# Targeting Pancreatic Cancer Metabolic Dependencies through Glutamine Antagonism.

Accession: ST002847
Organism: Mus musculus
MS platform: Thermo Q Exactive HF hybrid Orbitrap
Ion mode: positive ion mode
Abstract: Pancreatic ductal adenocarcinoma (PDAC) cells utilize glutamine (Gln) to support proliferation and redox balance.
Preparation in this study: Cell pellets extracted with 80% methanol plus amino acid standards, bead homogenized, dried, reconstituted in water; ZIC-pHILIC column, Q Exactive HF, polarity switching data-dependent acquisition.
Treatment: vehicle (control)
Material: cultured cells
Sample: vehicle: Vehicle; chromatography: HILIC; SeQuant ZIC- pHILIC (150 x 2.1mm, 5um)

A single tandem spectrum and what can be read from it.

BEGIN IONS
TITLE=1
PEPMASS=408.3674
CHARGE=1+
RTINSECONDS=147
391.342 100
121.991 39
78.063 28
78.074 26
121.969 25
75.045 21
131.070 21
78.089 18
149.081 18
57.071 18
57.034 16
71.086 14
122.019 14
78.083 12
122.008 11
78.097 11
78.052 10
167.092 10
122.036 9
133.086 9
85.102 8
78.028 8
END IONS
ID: Main product ions: 149.081 C6H13O4+, 131.070 C6H11O3+, 75.045 C3H7O2+, 71.086 C5H11+, 57.071 C4H9+, 57.034 C3H5O+. Ion formula probably C22H50NO5+.
